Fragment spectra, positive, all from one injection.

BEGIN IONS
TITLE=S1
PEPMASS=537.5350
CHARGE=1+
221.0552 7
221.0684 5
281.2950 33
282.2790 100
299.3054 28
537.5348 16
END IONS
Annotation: Likely N-[2-(hexadecanoylamino)ethyl]hexadecanamide, CCCCCCCCCCCCCCCC(=O)NCCNC(=O)CCCCCCCCCCCCCCC or a close isomer (C34H68N2O2, [M+H]+). Likely class: Fatty Acyls. RT = 13.1 min.
Fragment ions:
  m/z 281.2950 C18H37N2+
  m/z 282.2790 C18H36NO+
  m/z 299.3054 C18H39N2O+
  m/z 537.5348 C34H69N2O2+ (precursor)
Ranked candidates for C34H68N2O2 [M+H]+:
  72% N-[2-(hexadecanoylamino)ethyl]hexadecanamide, CCCCCCCCCCCCCCCC(=O)NCCNC(=O)CCCCCCCCCCCCCCC
  4% 2-hexyl-N-[2-(2-hexyldecanoylamino)ethyl]decanamide, CCCCCCCCC(CCCCCC)C(=O)NCCNC(=O)C(CCCCCC)CCCCCCCC
  24% none of these

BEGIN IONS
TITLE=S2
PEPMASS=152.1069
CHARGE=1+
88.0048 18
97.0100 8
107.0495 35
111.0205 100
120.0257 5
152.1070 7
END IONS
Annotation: Tentative composition C9H14NO+. Some main peaks are unassigned, so the spectrum may be mixed. RT = 13.1 min

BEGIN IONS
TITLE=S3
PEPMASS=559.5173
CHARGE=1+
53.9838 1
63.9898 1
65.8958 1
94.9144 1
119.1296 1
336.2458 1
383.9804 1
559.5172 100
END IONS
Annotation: Composition C34H68N2NaO2+; not identified further. This ion alone may not settle the call. RT = 13.2 min

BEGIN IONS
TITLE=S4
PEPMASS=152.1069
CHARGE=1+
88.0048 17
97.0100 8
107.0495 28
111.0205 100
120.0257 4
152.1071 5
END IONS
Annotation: Tentative composition C9H14NO+. Some main peaks are unassigned, so the spectrum may be mixed. RT = 13.0 min

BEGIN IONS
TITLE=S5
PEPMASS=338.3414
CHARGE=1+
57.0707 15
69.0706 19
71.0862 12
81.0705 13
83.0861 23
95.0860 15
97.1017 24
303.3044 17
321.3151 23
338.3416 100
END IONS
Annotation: C22H44NO+; most likely C22H43NO as [M+H]+. No structure assigned. Likely class: Fatty Acyls. RT = 13.1 min.
Fragment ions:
  m/z 57.0707 C4H9+
  m/z 69.0706 C5H9+
  m/z 71.0862 C5H11+
  m/z 81.0705 C6H9+
  m/z 83.0861 C6H11+
  m/z 95.0860 C7H11+
  m/z 97.1017 C7H13+
  m/z 303.3044 C22H39+ loss of H2O + NH3
  m/z 321.3151 C22H41O+ loss of NH3
  m/z 338.3416 C22H44NO+ (precursor)

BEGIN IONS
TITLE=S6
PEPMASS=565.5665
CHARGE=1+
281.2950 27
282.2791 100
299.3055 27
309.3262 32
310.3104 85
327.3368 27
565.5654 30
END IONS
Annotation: Likely N-[2-(hexadecanoylamino)ethyl]octadecanamide, CCCCCCCCCCCCCCCCCC(=O)NCCNC(=O)CCCCCCCCCCCCCCC or a close isomer (C36H72N2O2, [M+H]+). Likely class: Fatty Acyls. RT = 13.1 min.
Fragment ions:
  m/z 281.2950 C18H37N2+
  m/z 282.2791 C18H36NO+
  m/z 299.3055 C18H39N2O+
  m/z 309.3262 C20H41N2+
  m/z 310.3104 C20H40NO+
  m/z 327.3368 C20H43N2O+
  m/z 565.5654 C36H73N2O2+ (precursor)
Ranked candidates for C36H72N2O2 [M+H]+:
  73% N-[2-(hexadecanoylamino)ethyl]octadecanamide, CCCCCCCCCCCCCCCCCC(=O)NCCNC(=O)CCCCCCCCCCCCCCC
  27% none of these

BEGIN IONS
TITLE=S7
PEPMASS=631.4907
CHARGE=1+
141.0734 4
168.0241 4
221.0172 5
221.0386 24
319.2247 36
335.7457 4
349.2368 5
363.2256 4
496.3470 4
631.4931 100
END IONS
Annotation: Tentative composition C37H68NaO6+. RT = 13.1 min

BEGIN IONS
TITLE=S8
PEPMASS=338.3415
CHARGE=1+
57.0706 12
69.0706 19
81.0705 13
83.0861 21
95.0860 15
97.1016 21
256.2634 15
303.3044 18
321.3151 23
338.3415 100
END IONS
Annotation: C22H44NO+; most likely C22H43NO as [M+H]+. No structure assigned. Likely class: Fatty Acyls. RT = 12.9 min.
Fragment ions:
  m/z 57.0706 C4H9+
  m/z 69.0706 C5H9+
  m/z 81.0705 C6H9+
  m/z 83.0861 C6H11+
  m/z 95.0860 C7H11+
  m/z 97.1016 C7H13+
  m/z 256.2634 C16H34NO+ loss of C6H10
  m/z 303.3044 C22H39+ loss of H2O + NH3
  m/z 321.3151 C22H41O+ loss of NH3
  m/z 338.3415 C22H44NO+ (precursor)

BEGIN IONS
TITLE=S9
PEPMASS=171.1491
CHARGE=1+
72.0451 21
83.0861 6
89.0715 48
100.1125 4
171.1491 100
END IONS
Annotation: C9H19N2O+; most likely C9H18N2O as [M+H]+. No structure assigned. RT = 13.1 min.
Fragment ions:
  m/z 72.0451 C3H6NO+ loss of C6H13N
  m/z 83.0861 C6H11+ loss of C3H8N2O
  m/z 89.0715 C3H9N2O+ loss of C6H10
  m/z 100.1125 C6H14N+ loss of C3H5NO
  m/z 171.1491 C9H19N2O+ (precursor)
Ranked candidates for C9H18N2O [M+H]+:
  28% 3-Cyclohexyl-1,1-dimethylurea, CN(C)C(=O)NC1CCCCC1
  72% none of these

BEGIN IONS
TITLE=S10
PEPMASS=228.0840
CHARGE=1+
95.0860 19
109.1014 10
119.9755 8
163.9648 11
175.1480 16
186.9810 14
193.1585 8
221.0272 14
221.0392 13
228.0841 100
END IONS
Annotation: No confident match or formula. RT = 13.0 min

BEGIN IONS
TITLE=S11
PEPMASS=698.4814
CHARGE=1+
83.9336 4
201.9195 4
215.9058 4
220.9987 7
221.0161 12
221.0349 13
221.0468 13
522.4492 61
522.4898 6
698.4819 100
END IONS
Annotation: C36H69NNaO10+; most likely C36H69NO10 as [M+Na]+. No structure assigned. This ion alone may not settle the call. RT = 13.0 min.
Fragment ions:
  m/z 221.0161 C6H7NO8+•
  m/z 522.4492 C30H61NNaO4+
  m/z 522.4898 C33H64NO3+
  m/z 698.4819 C36H69NNaO10+ (precursor)

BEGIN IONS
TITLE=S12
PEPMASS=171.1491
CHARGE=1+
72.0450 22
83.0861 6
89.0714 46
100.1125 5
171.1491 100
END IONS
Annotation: C9H19N2O+; most likely C9H18N2O as [M+H]+. No structure assigned. RT = 13.0 min.
Fragment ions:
  m/z 72.0450 C3H6NO+ loss of C6H13N
  m/z 83.0861 C6H11+ loss of C3H8N2O
  m/z 89.0714 C3H9N2O+ loss of C6H10
  m/z 100.1125 C6H14N+ loss of C3H5NO
  m/z 171.1491 C9H19N2O+ (precursor)
Ranked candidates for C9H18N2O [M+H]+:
  28% 3-Cyclohexyl-1,1-dimethylurea, CN(C)C(=O)NC1CCCCC1
  72% none of these

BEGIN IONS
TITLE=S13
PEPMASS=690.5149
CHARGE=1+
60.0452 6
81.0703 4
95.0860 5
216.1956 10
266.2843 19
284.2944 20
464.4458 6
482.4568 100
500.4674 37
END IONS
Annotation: Probably HexCer 31:1;O4, C37H71NO10, as [M+H]+. RT = 13.1 min.
Fragment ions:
  m/z 60.0452 C2H6NO+
  m/z 81.0703 C6H9+
  m/z 95.0860 C7H11+
  m/z 216.1956 C12H26NO2+
  m/z 266.2843 C18H36N+
  m/z 464.4458 C30H58NO2+
  m/z 482.4568 C30H60NO3+
  m/z 500.4674 C30H62NO4+

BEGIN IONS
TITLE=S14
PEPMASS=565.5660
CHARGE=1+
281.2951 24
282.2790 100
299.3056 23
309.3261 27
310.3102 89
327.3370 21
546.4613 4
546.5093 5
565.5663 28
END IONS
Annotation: Likely N-[2-(hexadecanoylamino)ethyl]octadecanamide, CCCCCCCCCCCCCCCCCC(=O)NCCNC(=O)CCCCCCCCCCCCCCC or a close isomer (C36H72N2O2, [M+H]+). Likely class: Fatty Acyls. RT = 13.0 min.
Fragment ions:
  m/z 281.2951 C18H37N2+
  m/z 282.2790 C18H36NO+
  m/z 299.3056 C18H39N2O+
  m/z 309.3261 C20H41N2+
  m/z 310.3102 C20H40NO+
  m/z 327.3370 C20H43N2O+
  m/z 565.5663 C36H73N2O2+ (precursor)
Ranked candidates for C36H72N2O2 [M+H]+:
  73% N-[2-(hexadecanoylamino)ethyl]octadecanamide, CCCCCCCCCCCCCCCCCC(=O)NCCNC(=O)CCCCCCCCCCCCCCC
  27% none of these

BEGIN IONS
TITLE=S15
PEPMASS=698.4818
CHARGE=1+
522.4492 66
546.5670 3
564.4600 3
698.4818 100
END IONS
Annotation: C36H69NNaO10+; most likely C36H69NO10 as [M+Na]+. No structure assigned. This ion alone may not settle the call. RT = 13.1 min.
Fragment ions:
  m/z 522.4492 C30H61NNaO4+
  m/z 564.4600 C32H63NNaO5+
  m/z 698.4818 C36H69NNaO10+ (precursor)

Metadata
Source given for the study: environmental samples
This injection: material: algae extract 15% in marine DOM; method: laboratory 8; extract: PPL solid-phase extraction
Dataset: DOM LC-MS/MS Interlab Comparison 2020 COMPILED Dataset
